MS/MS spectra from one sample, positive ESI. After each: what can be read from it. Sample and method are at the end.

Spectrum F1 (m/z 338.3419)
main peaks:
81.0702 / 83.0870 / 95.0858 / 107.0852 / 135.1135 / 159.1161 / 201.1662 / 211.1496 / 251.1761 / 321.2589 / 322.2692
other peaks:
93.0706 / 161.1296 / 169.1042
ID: Composition C22H44NO+; not identified further. This scan alone may not settle the call. Some main peaks are unassigned, so the spectrum may be mixed. Eluted at 358 s.

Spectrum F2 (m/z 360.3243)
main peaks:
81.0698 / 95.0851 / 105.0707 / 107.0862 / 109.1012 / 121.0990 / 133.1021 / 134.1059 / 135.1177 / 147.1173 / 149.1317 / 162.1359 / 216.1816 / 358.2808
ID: Ion formula probably C24H42NO+. This scan alone may not settle the call. Some main peaks are unassigned, so the spectrum may be mixed. Eluted at 359 s.

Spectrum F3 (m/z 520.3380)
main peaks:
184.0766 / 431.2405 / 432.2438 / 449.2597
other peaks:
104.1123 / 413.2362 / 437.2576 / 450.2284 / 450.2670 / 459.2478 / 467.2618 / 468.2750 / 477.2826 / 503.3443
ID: Composition C26H51NO7P+; not identified further. This scan alone may not settle the call. Some main peaks are unassigned, so the spectrum may be mixed. Eluted at 360 s.

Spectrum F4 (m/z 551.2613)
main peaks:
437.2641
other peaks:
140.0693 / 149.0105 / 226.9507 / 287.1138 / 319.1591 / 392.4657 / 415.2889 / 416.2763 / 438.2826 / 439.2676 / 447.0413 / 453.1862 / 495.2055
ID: Ion formula probably C30H40NaO8+. This scan alone may not settle the call. (p = 0.81). Eluted at 360 s.
Assigned peaks: 453.1862 = C24H30NaO7+ (loss of C6H10O); 437.2641 = C26H38NaO4+; 287.1138 = C13H19O7+

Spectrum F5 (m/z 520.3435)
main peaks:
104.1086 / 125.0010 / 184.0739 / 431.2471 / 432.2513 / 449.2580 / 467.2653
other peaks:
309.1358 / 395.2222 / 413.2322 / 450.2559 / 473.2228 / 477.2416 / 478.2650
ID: Composition C26H51NO7P+; not identified further. This scan alone may not settle the call. Eluted at 360 s.

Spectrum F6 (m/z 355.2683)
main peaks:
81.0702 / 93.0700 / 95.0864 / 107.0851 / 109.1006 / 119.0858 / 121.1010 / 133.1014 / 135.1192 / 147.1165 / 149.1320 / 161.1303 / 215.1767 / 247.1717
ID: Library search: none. No formula scored well. By mass alone: 149.1320 C11H17+, 147.1165 C11H15+, 133.1014 C10H13+, 121.1010 C9H13+, 119.0858 C9H11+, 109.1006 C8H13+, 107.0851 C8H11+, 95.0864 C7H11+, 93.0700 C7H9+, 81.0702 C6H9+. Eluted at 362 s.

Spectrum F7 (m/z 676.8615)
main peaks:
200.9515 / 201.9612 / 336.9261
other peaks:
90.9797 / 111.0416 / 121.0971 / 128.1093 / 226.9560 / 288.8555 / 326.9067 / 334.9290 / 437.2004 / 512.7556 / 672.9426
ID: Likely inorganic or metal-containing ion. (p = 0.65). Eluted at 376 s.

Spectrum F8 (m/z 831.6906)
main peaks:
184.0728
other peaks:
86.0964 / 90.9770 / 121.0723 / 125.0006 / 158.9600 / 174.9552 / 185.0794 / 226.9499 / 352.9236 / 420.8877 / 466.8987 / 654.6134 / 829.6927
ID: Tentatively the lipid SM 42:0;O4 (C47H97N2O8P, [M+H-H2O]+). This scan alone may not settle the call. (p = 0.68). Eluted at 382 s.
Assigned peaks: 184.0728 = C5H15NO4P+; 158.9600 = C3N2O4P+; 125.0006 = C2H6O4P+; 86.0964 = C5H12N+

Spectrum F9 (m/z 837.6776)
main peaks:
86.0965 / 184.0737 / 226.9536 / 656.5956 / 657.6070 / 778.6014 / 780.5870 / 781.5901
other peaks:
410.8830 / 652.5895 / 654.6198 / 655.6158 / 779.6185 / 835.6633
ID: Ion formula probably C47H95N2NaO6P+. This scan alone may not settle the call. Eluted at 386 s.

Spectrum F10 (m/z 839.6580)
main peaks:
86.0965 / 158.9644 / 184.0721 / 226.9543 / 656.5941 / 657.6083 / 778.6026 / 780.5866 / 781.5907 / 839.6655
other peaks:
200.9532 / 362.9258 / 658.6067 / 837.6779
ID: Tentatively the lipid SM 41:1;O3 (C46H93N2O7P, [M+Na]+). (p = 0.59). Eluted at 387 s.
Assigned peaks: 839.6655 = C46H93N2NaO7P+ precursor; 780.5866 = C43H84NNaO7P+ (loss of C3H9N); 184.0721 = C9H12O4+•; 86.0965 = C5H12N+

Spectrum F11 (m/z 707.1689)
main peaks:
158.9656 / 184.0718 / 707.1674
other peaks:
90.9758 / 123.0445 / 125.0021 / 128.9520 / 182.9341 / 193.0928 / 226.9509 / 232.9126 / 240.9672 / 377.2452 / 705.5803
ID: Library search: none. No formula scored well. By mass alone: 123.0445 C7H7O2+. Eluted at 388 s.

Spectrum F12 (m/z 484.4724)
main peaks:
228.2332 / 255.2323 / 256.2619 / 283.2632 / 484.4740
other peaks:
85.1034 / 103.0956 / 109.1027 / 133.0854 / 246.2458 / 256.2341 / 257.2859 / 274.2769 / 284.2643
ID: Composition C30H62NO3+; not identified further. This scan alone may not settle the call. (p = 0.90). Eluted at 397 s.
Assigned peaks: 484.4740 = C30H62NO3+ precursor; 283.2632 = C18H35O2+; 256.2619 = C16H34NO+; 255.2323 = C16H31O2+; 228.2332 = C14H30NO+

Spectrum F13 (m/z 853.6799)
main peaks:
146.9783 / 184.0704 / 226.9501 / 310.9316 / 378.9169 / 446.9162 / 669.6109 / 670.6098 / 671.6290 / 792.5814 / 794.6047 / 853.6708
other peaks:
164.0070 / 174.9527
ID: Ion formula probably C49H94N2O7P+. Eluted at 399 s.

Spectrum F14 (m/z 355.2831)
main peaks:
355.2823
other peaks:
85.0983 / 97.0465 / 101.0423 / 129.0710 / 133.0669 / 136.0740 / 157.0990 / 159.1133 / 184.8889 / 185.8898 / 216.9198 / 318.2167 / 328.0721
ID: Ion formula probably C21H39O4+. This scan alone may not settle the call. Eluted at 402 s.

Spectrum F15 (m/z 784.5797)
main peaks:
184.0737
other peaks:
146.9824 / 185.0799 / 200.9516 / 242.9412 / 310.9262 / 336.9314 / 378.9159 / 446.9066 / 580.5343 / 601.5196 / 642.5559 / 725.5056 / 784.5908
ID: Ion formula probably C42H84NNaO8P+. Another ion of the same compound would help confirm this. (p = 0.53). Eluted at 405 s.
Assigned peaks: 784.5908 = C42H84NNaO8P+ precursor; 725.5056 = C39H75NaO8P+ (loss of C3H9N); 146.9824 = C2H5NaO4P+

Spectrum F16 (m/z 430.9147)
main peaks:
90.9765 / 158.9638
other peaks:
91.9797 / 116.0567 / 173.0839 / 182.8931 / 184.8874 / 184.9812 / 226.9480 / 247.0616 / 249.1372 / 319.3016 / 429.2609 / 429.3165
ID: Probably not a sample metabolite as such: salt cluster ion, C6H6O12Na7+. (p = 0.84). Eluted at 407 s.

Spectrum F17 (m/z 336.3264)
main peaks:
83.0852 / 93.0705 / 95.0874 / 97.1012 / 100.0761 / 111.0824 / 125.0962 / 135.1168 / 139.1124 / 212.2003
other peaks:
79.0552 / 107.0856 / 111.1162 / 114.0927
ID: Tentatively the lipid FA 22:2 amide (C22H41NO, [M+H]+). (p = 0.58). Eluted at 407 s.
Assigned peaks: 212.2003 = C13H26NO+; 139.1124 = C9H15O+; 135.1168 = C10H15+; 125.0962 = C8H13O+; 111.1162 = C8H15+; 107.0856 = C8H11+; 100.0761 = C5H10NO+; 97.1012 = C7H13+; 93.0705 = C7H9+; 83.0852 = C6H11+

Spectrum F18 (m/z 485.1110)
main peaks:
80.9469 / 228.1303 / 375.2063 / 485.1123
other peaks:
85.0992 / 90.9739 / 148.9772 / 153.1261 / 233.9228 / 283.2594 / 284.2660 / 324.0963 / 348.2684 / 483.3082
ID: Ion formula probably C23H21F3N2NaO3S+. Another ion of the same compound would help confirm this. Some main peaks are unassigned, so the spectrum may be mixed. Eluted at 408 s.

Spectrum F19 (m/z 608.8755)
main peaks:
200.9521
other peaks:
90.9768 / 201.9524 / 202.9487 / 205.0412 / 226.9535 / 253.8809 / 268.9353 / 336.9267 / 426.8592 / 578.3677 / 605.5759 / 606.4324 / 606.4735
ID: Likely inorganic or metal-containing ion. (p = 0.80). Eluted at 409 s.

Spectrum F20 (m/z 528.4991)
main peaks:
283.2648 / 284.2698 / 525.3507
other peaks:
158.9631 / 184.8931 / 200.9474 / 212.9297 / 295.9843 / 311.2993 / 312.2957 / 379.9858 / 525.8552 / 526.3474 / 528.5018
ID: Ion formula probably C32H66NO4+. Eluted at 410 s.

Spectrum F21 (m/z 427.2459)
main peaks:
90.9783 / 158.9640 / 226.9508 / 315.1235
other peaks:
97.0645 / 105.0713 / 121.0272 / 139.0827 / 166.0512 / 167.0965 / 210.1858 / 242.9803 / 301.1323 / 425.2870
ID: Ion formula probably C24H36NaO5+. This scan alone may not settle the call. Eluted at 411 s.

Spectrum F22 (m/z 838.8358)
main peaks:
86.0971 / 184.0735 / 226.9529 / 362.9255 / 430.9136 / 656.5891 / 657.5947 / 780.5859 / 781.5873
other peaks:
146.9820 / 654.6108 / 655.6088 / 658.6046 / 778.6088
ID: Probably not a sample metabolite as such: salt cluster ion, C12H8O20F6Na11+. This scan alone may not settle the call. (p = 0.88). Eluted at 412 s.

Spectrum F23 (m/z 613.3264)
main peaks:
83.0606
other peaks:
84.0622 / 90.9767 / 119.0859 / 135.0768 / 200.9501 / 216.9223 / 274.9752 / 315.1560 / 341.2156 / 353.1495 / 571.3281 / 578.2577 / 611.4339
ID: Ion formula probably C34H37N12+. This scan alone may not settle the call. (p = 0.76). Eluted at 414 s.
Assigned peaks: 353.1495 = C21H17N6+; 119.0859 = C9H11+; 83.0606 = C4H7N2+

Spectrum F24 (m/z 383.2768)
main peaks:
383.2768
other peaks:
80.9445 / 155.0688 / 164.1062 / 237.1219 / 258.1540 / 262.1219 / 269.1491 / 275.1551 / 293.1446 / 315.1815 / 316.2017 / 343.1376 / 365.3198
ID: Ion formula probably C22H39O5+. This scan alone may not settle the call. Eluted at 415 s.

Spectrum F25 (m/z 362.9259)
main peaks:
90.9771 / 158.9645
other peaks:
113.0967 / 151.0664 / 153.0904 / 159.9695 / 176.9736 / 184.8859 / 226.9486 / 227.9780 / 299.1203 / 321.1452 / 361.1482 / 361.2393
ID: Likely inorganic or metal-containing ion. (p = 0.80). Eluted at 415 s.

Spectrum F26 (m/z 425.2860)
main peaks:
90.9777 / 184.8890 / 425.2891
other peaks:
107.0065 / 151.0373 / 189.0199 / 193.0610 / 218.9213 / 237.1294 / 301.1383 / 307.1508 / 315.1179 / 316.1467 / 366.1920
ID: Ion formula probably C22H42NaO6+. This scan alone may not settle the call. Eluted at 416 s.

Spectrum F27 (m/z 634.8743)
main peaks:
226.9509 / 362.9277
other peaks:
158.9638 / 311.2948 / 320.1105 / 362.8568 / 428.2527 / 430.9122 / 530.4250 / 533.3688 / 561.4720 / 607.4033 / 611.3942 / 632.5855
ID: Likely inorganic or metal-containing ion. This scan alone may not settle the call. (p = 0.78). Eluted at 417 s.

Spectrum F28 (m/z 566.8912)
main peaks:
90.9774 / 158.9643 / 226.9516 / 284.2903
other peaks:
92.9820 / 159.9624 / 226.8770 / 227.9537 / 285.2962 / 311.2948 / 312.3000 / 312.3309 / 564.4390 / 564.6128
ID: Likely inorganic or metal-containing ion. (p = 0.80). Eluted at 417 s.

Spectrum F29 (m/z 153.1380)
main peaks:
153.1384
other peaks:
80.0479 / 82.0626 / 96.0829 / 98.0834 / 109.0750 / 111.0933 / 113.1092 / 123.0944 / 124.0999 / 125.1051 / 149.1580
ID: Composition C9H17N2+; not identified further. This scan alone may not settle the call. Eluted at 417 s.

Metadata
Instrument: maXis
Run type: medium control
Method: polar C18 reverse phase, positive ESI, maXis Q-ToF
Time: 72 h anaerobic incubation
Extract: methanol
Medium: fecal culture medium with bile salts
Strain: Propionibacterium acnes HL002PA1
Data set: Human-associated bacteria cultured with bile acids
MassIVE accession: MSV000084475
